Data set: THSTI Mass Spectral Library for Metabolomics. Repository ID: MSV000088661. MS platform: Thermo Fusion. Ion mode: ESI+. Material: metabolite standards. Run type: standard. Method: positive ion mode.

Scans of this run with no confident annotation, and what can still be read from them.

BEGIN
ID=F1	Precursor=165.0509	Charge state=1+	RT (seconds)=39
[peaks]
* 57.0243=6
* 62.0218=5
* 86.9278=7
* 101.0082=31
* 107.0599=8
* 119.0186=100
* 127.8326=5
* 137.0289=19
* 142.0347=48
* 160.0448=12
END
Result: Probably not a sample metabolite as such: magnesium adduct ion, MgC6H9N2O2+.

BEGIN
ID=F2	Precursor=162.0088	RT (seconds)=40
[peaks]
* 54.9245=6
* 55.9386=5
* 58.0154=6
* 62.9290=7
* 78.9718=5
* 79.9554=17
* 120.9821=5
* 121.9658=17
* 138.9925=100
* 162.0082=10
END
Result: Likely inorganic or metal-containing ion. A better scan would help confirm this.

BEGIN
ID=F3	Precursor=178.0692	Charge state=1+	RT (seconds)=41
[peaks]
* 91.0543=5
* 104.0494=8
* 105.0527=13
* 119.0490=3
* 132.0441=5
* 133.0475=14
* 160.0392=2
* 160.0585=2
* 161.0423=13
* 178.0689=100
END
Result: The ion is C9H9N2O2+. The selected precursor is its M+1 isotope peak.

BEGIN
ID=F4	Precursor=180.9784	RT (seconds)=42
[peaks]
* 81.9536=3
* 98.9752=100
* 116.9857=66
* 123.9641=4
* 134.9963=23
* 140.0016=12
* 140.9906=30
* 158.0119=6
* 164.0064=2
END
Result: Likely inorganic or metal-containing ion.

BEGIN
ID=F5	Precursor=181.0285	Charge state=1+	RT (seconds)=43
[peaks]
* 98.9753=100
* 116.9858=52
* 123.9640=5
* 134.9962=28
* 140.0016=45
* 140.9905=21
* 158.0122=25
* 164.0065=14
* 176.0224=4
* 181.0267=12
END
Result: Probably not a sample metabolite as such: calcium adduct ion, CaC6H9N2O2+.

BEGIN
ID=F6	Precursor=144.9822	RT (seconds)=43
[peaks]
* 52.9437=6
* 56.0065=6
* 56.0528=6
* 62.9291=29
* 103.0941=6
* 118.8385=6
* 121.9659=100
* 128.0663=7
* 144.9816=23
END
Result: Likely inorganic or metal-containing ion.

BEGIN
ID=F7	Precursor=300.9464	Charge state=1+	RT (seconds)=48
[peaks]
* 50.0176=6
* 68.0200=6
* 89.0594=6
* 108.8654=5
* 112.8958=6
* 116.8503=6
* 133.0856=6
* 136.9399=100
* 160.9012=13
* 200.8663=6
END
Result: Probably not a sample metabolite as such: salt cluster ion, C6H9O6Na2K2+. A better scan would help confirm this.

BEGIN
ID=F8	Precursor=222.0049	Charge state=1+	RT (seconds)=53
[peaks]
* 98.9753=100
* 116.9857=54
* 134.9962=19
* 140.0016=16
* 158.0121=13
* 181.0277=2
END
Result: Probably not a sample metabolite as such: calcium adduct ion, CaC6H9NO4Na+.

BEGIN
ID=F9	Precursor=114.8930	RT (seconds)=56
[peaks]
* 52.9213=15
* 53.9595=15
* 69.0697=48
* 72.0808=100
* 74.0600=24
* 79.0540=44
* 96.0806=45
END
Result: No annotation.

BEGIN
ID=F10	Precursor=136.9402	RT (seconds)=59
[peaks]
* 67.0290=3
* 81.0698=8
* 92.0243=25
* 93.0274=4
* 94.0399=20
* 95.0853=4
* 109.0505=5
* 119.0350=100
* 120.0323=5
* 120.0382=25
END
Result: No confident match or formula.

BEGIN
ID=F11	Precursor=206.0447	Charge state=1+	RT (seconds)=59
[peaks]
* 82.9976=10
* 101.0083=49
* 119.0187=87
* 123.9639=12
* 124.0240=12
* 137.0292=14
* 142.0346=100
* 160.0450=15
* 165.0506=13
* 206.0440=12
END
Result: The ion is C10H8NO4+. A better scan would help confirm this. Much of the strong signal is not assigned to this ion.

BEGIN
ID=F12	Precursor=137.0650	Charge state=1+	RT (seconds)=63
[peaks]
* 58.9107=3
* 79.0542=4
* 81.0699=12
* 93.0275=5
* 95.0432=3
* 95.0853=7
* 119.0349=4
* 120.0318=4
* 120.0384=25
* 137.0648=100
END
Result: The ion is C5H6N5+. The selected precursor is its M+1 isotope peak.

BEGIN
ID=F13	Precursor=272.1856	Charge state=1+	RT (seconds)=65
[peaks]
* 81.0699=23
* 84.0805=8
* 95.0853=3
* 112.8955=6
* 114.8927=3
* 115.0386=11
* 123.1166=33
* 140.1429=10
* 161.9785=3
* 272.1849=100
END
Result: Tentatively COC(=O)CCC(=O)OC1CC(C)(C)NC(C)(C)C1 or a related isomer (C14H25NO4, [M+H]+).
Chance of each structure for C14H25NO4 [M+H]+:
COC(=O)CCC(=O)OC1CC(C)(C)NC(C)(C)C1: 38%
CC1(C)CC(OC(=O)CCCC(=O)O)CC(C)(C)N1: 37%
not listed: 25%
Annotated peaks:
81.0699 C6H9+
84.0805 C5H10N+
95.0853 C7H11+
115.0386 C5H7O3+
123.1166 C9H15+
140.1429 C9H18N+
272.1849 C14H26NO4+ (precursor)

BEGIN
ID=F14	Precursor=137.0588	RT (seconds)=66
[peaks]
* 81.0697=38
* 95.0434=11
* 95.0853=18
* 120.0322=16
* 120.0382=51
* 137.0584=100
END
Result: Losses from the precursor: NH3 to 120.0322. By mass alone: 81.0697 C6H9+.

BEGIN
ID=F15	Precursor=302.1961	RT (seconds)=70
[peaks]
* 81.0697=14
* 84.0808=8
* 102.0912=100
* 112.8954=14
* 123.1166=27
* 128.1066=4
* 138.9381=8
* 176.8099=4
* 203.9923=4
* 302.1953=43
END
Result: [M+H]+ of C15H27NO5; best candidate, uncertain: CC1(C)CC(OC(=O)CCC(=O)O)CC(C)(C)N1CCO.
Chance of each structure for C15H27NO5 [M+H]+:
CC1(C)CC(OC(=O)CCC(=O)O)CC(C)(C)N1CCO: 63%
CC1(C)CC(O)CC(C)(C)N1CCOC(=O)CCC(=O)O: 5%
CCON1C(C)(C)CC(OC(=O)CCC(=O)O)CC1(C)C: 4%
CC(O)N1C(C)(C)CC(OC(=O)CCC(=O)O)CC1(C)C: 3%
not listed: 25%
Annotated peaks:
81.0697 C6H9+
84.0808 C5H10N+
102.0912 C5H12NO+
123.1166 C9H15+
128.1066 C7H14NO+
302.1953 C15H28NO5+ (precursor)

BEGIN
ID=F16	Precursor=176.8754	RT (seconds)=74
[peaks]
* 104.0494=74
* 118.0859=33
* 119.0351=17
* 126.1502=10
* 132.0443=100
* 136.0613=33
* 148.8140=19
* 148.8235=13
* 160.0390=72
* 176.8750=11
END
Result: No annotation.

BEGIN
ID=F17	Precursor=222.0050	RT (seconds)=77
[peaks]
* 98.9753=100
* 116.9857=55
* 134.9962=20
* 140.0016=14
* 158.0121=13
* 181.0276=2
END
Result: Probably not a sample metabolite as such: calcium adduct ion, CaC6H9NO4Na+.

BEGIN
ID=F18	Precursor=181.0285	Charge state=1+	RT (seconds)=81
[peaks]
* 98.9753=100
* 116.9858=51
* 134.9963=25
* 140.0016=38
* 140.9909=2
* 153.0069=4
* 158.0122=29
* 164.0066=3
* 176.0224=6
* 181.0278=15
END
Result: Probably not a sample metabolite as such: calcium adduct ion, CaC6H9N2O2+.

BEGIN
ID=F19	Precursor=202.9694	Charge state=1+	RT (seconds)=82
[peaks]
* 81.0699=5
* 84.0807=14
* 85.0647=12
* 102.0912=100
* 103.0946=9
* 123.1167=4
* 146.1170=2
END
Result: Not annotated.

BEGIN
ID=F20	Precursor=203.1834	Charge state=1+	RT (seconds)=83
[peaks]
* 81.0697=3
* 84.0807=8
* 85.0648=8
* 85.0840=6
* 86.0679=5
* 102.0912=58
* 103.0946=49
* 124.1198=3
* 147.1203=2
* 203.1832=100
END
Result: Likely 4-Hydroxy-1-(2-hydroxyethyl)-2,2,6,6-tetramethylpiperidine, CC1(C)CC(O)CC(C)(C)N1CCO (C11H23NO2, [M+H]+). Class: Piperidines. The selected precursor is its M+1 isotope peak.

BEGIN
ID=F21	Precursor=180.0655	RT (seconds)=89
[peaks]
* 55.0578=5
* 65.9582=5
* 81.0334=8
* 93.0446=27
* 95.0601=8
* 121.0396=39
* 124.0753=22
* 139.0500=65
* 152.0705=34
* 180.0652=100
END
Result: The ion is C9H10NO3+. A better scan would help confirm this.

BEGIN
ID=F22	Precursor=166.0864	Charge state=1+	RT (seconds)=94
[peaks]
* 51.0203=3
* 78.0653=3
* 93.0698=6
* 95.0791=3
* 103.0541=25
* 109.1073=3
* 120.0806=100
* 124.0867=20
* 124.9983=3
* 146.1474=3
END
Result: [M+H]+ of C9H11NO2; best candidate, uncertain: Phenylalanine, NC(Cc1ccccc1)C(=O)O. Class: Carboxylic acids and derivatives.
Chance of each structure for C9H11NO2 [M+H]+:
Phenylalanine, NC(Cc1ccccc1)C(=O)O: 56%
not listed: 44%
Annotated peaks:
93.0698 C7H9+
103.0541 C8H7+
120.0806 C8H10N+

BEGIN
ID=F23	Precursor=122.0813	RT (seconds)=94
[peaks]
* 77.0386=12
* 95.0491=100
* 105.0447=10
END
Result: Ion formula probably C4H12NO3+. Much of the strong signal is not assigned to this ion.

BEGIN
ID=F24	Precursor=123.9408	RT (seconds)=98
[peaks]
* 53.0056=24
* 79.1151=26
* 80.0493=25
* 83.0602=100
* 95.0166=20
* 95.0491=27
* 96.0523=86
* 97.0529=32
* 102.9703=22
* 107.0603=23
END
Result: Not annotated.

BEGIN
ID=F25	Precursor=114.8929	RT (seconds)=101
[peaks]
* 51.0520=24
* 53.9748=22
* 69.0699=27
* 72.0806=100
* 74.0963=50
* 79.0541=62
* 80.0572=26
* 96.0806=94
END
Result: Unassigned.

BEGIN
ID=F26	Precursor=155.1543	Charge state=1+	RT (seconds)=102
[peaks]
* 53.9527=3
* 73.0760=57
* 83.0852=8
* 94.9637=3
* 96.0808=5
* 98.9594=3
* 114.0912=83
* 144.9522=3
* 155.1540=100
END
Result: The ion is C9H19N2+.

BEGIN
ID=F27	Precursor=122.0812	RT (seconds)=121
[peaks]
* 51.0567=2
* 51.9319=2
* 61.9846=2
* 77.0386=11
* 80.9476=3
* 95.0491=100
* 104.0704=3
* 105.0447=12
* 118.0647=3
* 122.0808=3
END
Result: Ion formula probably C4H12NO3+. Much of the strong signal is not assigned to this ion.

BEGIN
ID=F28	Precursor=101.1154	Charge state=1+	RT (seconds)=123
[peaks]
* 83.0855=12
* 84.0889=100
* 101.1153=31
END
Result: The ion is C6H14N+. The selected precursor is its M+1 isotope peak.

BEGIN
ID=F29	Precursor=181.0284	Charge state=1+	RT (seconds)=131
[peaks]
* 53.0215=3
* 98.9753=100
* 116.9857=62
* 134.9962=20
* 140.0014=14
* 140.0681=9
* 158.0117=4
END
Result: Probably not a sample metabolite as such: calcium adduct ion, CaC6H9N2O2+.

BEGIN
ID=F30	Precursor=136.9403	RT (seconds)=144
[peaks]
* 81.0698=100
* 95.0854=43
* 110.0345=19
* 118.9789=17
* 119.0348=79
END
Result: No confident match or formula.
